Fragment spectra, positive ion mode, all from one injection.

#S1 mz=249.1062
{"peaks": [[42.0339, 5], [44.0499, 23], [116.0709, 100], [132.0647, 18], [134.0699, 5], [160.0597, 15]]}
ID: Tentatively 2-[2-[bis(carboxymethyl)amino]ethyl-methylamino]acetic acid, CN(CCN(CC(=O)O)CC(=O)O)CC(=O)O (C9H16N2O6, [M+H]+).
Peak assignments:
- 160.0597: C6H10NO4+ loss of C3H7NO2
- 132.0647: C5H10NO3+ loss of C4H7NO3
- 116.0709: C5H10NO2+ loss of C4H7NO4
- 44.0499: C2H6N+
- 42.0339: C2H4N+
Structure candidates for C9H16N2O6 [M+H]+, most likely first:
- 2-[2-[bis(carboxymethyl)amino]ethyl-methylamino]acetic acid, CN(CCN(CC(=O)O)CC(=O)O)CC(=O)O: 0.66
- CC(NCCN(CC(=O)O)CC(=O)O)C(=O)O (in silico): 0.03
- none of these: 0.31

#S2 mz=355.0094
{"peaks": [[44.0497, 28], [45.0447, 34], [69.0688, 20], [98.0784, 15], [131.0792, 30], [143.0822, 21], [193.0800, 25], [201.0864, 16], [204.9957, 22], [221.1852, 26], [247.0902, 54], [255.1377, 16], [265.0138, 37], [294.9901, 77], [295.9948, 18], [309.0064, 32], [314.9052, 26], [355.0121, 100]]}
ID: Mass differences fit CH2O2 to 309.0064, C2H4O2 to 294.9901. By mass alone: 69.0688 C5H9+, 44.0497 C2H6N+. Formula candidates: C14H16BrN2O2S+ (score 0.31, explains 65%).

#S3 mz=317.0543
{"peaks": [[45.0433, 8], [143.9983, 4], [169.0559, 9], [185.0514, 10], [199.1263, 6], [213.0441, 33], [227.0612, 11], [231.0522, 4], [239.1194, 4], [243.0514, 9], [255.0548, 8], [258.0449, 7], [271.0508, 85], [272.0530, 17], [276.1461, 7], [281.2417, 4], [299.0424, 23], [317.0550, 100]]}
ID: Mass differences fit H2O to 299.0424, CH2O2 to 271.0508. Formula candidates: C10H13N4O6S+ (score 0.42, explains 74%).

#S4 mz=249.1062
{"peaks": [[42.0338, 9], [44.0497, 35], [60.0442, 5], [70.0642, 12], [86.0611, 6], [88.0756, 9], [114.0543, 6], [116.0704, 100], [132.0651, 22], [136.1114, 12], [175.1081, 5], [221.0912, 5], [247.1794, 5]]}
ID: Tentatively 2-[2-[bis(carboxymethyl)amino]ethyl-methylamino]acetic acid, CN(CCN(CC(=O)O)CC(=O)O)CC(=O)O (C9H16N2O6, [M+H]+).
Peak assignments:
- 175.1081: C7H15N2O3+ loss of C2H2O3
- 132.0651: C5H10NO3+ loss of C4H7NO3
- 116.0704: C5H10NO2+ loss of C4H7NO4
- 114.0543: C5H8NO2+ loss of C4H9NO4
- 88.0756: C4H10NO+ loss of C5H7NO5
- 86.0611: C4H8NO+ loss of C5H9NO5
- 70.0642: C4H8N+ loss of C5H9NO6
- 60.0442: C2H6NO+ loss of C7H11NO5
- 44.0497: C2H6N+
- 42.0338: C2H4N+
Structure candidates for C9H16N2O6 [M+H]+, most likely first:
- 2-[2-[bis(carboxymethyl)amino]ethyl-methylamino]acetic acid, CN(CCN(CC(=O)O)CC(=O)O)CC(=O)O: 0.65
- CC(NCCN(CC(=O)O)CC(=O)O)C(=O)O (in silico): 0.03
- none of these: 0.32

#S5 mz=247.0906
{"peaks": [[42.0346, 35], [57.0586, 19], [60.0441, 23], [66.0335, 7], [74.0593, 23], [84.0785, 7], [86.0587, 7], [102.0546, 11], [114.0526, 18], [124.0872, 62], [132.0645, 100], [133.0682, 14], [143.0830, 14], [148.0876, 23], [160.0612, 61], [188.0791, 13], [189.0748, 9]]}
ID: C9H15N2O6+; most likely C9H14N2O6 as [M+H]+. No structure assigned.
Peak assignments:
- 189.0748: C8H13O5+ loss of CH2N2O
- 160.0612: C6H10NO4+ loss of C3H5NO2
- 143.0830: C6H11N2O2+ loss of C3H4O4
- 132.0645: C5H10NO3+ loss of C4H5NO3
- 102.0546: C4H8NO2+ loss of C5H7NO4
- 86.0587: C4H8NO+ loss of C5H7NO5
- 74.0593: C3H8NO+ loss of C6H7NO5
- 66.0335: C4H4N+ loss of C5H11NO6
- 60.0441: C2H6NO+ loss of C7H9NO5
- 42.0346: C2H4N+
Structure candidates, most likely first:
- O=C(O)CN(CO)CCN(CC(=O)O)CC(=O)O as [M+H-H2O]+: 0.17
- O=C(O)CN(CCN1COC(=O)C1)CC(=O)O as [M+H]+ (in silico): 0.11
- C=[N+](CCN(CC(=O)O)CC(=O)O)CC(=O)O as [M]+: 0.04
- none of these: 0.68

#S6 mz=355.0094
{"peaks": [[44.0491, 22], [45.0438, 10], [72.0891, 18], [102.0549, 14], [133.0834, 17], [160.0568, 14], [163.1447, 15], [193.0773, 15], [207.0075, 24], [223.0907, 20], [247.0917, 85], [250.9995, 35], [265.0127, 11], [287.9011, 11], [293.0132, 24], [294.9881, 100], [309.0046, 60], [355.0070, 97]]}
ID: Mass differences fit CH2O2 to 309.0046, C2H4O2 to 294.9881. By mass alone: 102.0549 C4H8NO2+, 44.0491 C2H6N+. Formula candidates: C14H16BrN2O2S+ (score 0.34, explains 66%).

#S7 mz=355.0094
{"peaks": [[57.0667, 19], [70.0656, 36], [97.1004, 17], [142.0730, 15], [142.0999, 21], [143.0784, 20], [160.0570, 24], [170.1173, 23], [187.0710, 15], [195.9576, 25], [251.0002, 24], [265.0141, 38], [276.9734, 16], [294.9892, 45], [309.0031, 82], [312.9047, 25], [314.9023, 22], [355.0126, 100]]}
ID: Mass differences fit CH2O2 to 309.0031, C2H4O2 to 294.9892. By mass alone: 97.1004 C7H13+, 70.0656 C4H8N+.

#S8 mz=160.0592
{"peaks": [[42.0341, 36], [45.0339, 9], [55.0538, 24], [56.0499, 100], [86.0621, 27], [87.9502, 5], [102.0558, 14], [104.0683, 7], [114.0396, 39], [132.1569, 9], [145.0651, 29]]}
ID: C6H10NO4+; most likely C6H9NO4 as [M+H]+. No structure assigned.
Peak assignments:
- 102.0558: C4H8NO2+ loss of C2H2O2
- 56.0499: C3H6N+ loss of C3H4O4
- 55.0538: C4H7+ loss of C2H3NO4
- 45.0339: C2H5O+ loss of C4H5NO3
- 42.0341: C2H4N+ loss of C4H6O4

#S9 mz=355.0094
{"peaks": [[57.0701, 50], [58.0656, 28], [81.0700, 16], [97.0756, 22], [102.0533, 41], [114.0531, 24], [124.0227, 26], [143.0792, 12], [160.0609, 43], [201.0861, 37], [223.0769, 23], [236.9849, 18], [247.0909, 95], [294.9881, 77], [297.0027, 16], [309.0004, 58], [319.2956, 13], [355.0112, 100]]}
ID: Mass differences fit C2H4O2 to 294.9881. By mass alone: 102.0533 C4H8NO2+, 81.0700 C6H9+, 58.0656 C3H8N+, 57.0701 C4H9+.

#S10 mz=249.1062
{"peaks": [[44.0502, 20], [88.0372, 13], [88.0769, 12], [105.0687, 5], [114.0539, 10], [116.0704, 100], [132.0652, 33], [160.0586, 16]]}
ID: Tentatively 2-[2-[bis(carboxymethyl)amino]ethyl-methylamino]acetic acid, CN(CCN(CC(=O)O)CC(=O)O)CC(=O)O (C9H16N2O6, [M+H]+). Class: Carboxylic acids and derivatives.
Peak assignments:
- 160.0586: C6H10NO4+ loss of C3H7NO2
- 132.0652: C5H10NO3+ loss of C4H7NO3
- 116.0704: C5H10NO2+ loss of C4H7NO4
- 114.0539: C5H8NO2+ loss of C4H9NO4
- 105.0687: C8H9+ loss of CH8N2O6
- 88.0769: C4H10NO+ loss of C5H7NO5
- 44.0502: C2H6N+
Structure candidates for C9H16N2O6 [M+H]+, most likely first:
- 2-[2-[bis(carboxymethyl)amino]ethyl-methylamino]acetic acid, CN(CCN(CC(=O)O)CC(=O)O)CC(=O)O: 0.67
- CC(NCCN(CC(=O)O)CC(=O)O)C(=O)O (in silico): 0.03
- none of these: 0.30

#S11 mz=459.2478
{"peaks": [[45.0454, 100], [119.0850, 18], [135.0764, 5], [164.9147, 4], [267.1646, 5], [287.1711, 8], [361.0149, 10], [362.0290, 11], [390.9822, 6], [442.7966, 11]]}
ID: Formula candidates: C25H35N2O6+ (score 0.09, explains 60%).

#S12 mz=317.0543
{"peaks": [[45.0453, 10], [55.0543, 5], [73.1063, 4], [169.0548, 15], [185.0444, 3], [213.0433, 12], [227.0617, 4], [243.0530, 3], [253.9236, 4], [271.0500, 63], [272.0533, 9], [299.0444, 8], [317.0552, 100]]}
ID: Mass differences fit H2O to 299.0444, CH2O2 to 271.0500. By mass alone: 55.0543 C4H7+. Formula candidates: C10H13N4O6S+ (score 0.47, explains 76%).

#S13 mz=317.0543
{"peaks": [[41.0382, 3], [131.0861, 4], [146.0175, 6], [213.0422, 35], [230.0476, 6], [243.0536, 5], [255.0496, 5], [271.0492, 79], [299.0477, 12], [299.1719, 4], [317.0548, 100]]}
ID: Mass differences fit CH2O2 to 271.0492. Formula candidates: C10H13N4O6S+ (score 0.31, explains 71%).

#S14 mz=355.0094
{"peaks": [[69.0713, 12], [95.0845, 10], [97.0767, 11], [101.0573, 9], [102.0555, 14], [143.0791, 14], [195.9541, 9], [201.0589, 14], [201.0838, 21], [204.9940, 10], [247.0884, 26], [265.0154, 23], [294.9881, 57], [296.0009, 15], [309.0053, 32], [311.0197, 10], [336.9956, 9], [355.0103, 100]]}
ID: Ion formula probably C15H10ClF2N2O2S+.

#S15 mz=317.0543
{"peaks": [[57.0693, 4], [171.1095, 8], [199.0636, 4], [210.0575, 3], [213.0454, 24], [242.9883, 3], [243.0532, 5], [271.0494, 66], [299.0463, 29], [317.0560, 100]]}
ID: Mass differences fit H2O to 299.0463, CH2O2 to 271.0494. By mass alone: 57.0693 C4H9+. Formula candidates: C10H13N4O6S+ (score 0.47, explains 79%).

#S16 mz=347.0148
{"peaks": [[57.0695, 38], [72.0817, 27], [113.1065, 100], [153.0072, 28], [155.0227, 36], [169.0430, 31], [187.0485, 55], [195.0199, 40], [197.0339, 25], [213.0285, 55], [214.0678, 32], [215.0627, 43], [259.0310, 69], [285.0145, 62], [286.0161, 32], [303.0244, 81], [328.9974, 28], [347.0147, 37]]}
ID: Mass differences fit CO2 to 303.0244. By mass alone: 113.1065 C6H13N2+, 72.0817 C4H10N+, 57.0695 C4H9+.

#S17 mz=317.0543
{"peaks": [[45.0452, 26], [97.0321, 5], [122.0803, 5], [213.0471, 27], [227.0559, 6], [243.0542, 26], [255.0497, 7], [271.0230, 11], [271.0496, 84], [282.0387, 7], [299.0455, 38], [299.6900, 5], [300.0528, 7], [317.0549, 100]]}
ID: Mass differences fit H2O to 299.0455, CH2O2 to 271.0496, C2H2O3 to 243.0542. Formula candidates: C10H13N4O6S+ (score 0.53, explains 86%). If right, neutral C10H12N4O6S, [M+H]+. Under C10H13N4O6S+: fragments: 299.0455 C10H11N4O5S+, 271.0496 C9H11N4O4S+, 243.0542 C8H11N4O3S+.

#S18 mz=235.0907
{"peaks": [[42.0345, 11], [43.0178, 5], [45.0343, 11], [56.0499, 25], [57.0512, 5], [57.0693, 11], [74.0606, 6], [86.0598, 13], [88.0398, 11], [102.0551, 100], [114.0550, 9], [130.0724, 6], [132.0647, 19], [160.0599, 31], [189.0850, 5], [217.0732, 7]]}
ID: Tentatively Ethylenediaminetriacetic acid, O=C(O)CNCCN(CC(=O)O)CC(=O)O (C8H14N2O6, [M+H]+).
Peak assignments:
- 189.0850: C7H13N2O4+ loss of CH2O2
- 160.0599: C6H10NO4+ loss of C2H5NO2
- 132.0647: C5H10NO3+ loss of C3H5NO3
- 114.0550: C5H8NO2+ loss of C3H7NO4
- 102.0551: C4H8NO2+ loss of C4H7NO4
- 88.0398: C3H6NO2+ loss of C5H9NO4
- 86.0598: C4H8NO+ loss of C4H7NO5
- 74.0606: C3H8NO+ loss of C5H7NO5
- 57.0693: C4H9+ loss of C4H6N2O6
- 56.0499: C3H6N+ loss of C5H9NO6
- 45.0343: C2H5O+ loss of C6H10N2O5
- 43.0178: C2H3O+ loss of C6H12N2O5
- 42.0345: C2H4N+ loss of C6H11NO6
Structure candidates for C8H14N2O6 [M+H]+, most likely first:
- Ethylenediaminetriacetic acid, O=C(O)CNCCN(CC(=O)O)CC(=O)O: 0.68
- none of these: 0.32

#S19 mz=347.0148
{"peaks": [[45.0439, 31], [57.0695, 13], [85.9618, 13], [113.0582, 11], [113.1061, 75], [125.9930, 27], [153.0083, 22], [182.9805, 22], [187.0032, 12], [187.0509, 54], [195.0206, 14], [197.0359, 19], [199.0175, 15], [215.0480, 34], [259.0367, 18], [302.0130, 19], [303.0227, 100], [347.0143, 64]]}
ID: Tentatively O=C(O)c1cnn(-c2nc3cc(OC(F)(F)F)c(Cl)cc3[nH]2)c1 or a related isomer (C12H6ClF3N4O3, [M+H]+).
Peak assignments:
- 347.0143: C12H7ClF3N4O3+ (precursor)
- 303.0227: C11H7ClF3N4O+ loss of CO2
- 302.0130: C11H7ClF2N3O3+ loss of CFN
- 187.0509: C10H7N2O2+ loss of C2ClF3N2O
Structure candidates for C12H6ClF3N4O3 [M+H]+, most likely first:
- O=C(O)c1cnn(-c2nc3cc(OC(F)(F)F)c(Cl)cc3[nH]2)c1: 0.43
- none of these: 0.57

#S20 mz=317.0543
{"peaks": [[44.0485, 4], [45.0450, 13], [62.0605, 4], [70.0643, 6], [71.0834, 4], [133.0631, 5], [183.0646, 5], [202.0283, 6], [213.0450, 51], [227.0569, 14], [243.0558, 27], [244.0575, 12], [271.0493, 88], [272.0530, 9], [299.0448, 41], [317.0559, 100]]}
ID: Mass differences fit H2O to 299.0448, CH2O2 to 271.0493, C2H2O3 to 243.0558. By mass alone: 70.0643 C4H8N+. Formula candidates: C10H13N4O6S+ (score 0.48, explains 87%).

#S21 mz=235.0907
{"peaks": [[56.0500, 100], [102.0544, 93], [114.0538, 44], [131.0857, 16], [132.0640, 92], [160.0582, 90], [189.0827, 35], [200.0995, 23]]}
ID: Tentatively Ethylenediaminetriacetic acid, O=C(O)CNCCN(CC(=O)O)CC(=O)O (C8H14N2O6, [M+H]+).
Peak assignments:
- 132.0640: C5H10NO3+ loss of C3H5NO3
- 114.0538: C5H8NO2+ loss of C3H7NO4
- 102.0544: C4H8NO2+ loss of C4H7NO4
- 56.0500: C3H6N+ loss of C5H9NO6
Structure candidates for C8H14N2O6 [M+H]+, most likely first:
- Ethylenediaminetriacetic acid, O=C(O)CNCCN(CC(=O)O)CC(=O)O: 0.69
- none of these: 0.31

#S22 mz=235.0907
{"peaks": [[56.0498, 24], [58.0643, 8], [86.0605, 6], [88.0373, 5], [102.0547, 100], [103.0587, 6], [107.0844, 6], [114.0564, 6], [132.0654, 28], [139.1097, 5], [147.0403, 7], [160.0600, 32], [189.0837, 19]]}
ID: Likely Ethylenediaminetriacetic acid, O=C(O)CNCCN(CC(=O)O)CC(=O)O (C8H14N2O6, [M+H]+).
Peak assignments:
- 160.0600: C6H10NO4+ (piece *CCN(CC(=O)O)CC(=O)O)
- 147.0403: C4H7N2O4+ loss of C4H8O2
- 132.0654: C5H10NO3+ loss of C3H5NO3
- 114.0564: C5H8NO2+ loss of C3H7NO4
- 102.0547: C4H8NO2+ (piece *CCNCC(=O)O)
- 86.0605: C4H8NO+ loss of C4H7NO5
- 58.0643: C3H8N+ loss of C5H7NO6
- 56.0498: C3H6N+ loss of C5H9NO6
Structure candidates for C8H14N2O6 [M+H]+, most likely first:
- Ethylenediaminetriacetic acid, O=C(O)CNCCN(CC(=O)O)CC(=O)O: 0.70
- none of these: 0.30

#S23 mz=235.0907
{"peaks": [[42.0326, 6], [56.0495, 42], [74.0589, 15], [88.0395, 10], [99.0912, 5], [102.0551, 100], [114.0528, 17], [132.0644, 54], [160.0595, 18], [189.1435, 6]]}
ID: Likely Ethylenediaminetriacetic acid, O=C(O)CNCCN(CC(=O)O)CC(=O)O (C8H14N2O6, [M+H]+). Class: Carboxylic acids and derivatives.
Peak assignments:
- 160.0595: C6H10NO4+ (piece *CCN(CC(=O)O)CC(=O)O)
- 132.0644: C5H10NO3+ loss of C3H5NO3
- 102.0551: C4H8NO2+ (piece *CCNCC(=O)O)
- 99.0912: C5H11N2+ loss of C3H4O6
- 88.0395: C3H6NO2+ loss of C5H9NO4
- 74.0589: C3H8NO+ loss of C5H7NO5
- 56.0495: C3H6N+ loss of C5H9NO6
- 42.0326: C2H4N+ loss of C6H11NO6
Structure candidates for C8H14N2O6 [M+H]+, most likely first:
- Ethylenediaminetriacetic acid, O=C(O)CNCCN(CC(=O)O)CC(=O)O: 0.70
- none of these: 0.30

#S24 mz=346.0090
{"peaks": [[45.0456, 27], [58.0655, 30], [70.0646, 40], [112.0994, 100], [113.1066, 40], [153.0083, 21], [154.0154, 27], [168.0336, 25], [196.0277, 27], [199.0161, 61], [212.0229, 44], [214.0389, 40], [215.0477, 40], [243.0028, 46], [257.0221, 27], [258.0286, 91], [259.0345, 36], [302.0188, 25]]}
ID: Mass differences fit CO2 to 302.0188. By mass alone: 113.1066 C6H13N2+, 70.0646 C4H8N+, 58.0655 C3H8N+.

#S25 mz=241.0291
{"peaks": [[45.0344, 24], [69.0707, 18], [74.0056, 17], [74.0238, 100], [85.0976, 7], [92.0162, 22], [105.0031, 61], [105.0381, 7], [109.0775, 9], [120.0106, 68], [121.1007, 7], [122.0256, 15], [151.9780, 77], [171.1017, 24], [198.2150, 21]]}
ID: Likely Cystine, NC(CSSCC(N)C(=O)O)C(=O)O (C6H12N2O4S2, [M+H]+). Class: Carboxylic acids and derivatives.
Peak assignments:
- 122.0256: C3H8NO2S+ loss of C3H5NO2S
- 120.0106: C3H6NO2S+ loss of C3H7NO2S
- 109.0775: C6H9N2+ loss of H4O4S2
- 105.0381: C4H9OS+ loss of C2H4N2O3S
- 92.0162: C2H6NOS+ loss of C4H7NO3S
- 74.0238: C2H4NO2+ loss of C4H9NO2S2
- 74.0056: C2H4NS+ loss of C4H9NO4S
- 69.0707: C5H9+ loss of CH4N2O4S2
- 45.0344: C2H5O+ loss of C4H8N2O3S2
Structure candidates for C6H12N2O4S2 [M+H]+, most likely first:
- Cystine, NC(CSSCC(N)C(=O)O)C(=O)O: 0.77
- none of these: 0.23

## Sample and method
Organism: Homo sapiens
Instrument: 6545 Q-TOF LC/MS
Study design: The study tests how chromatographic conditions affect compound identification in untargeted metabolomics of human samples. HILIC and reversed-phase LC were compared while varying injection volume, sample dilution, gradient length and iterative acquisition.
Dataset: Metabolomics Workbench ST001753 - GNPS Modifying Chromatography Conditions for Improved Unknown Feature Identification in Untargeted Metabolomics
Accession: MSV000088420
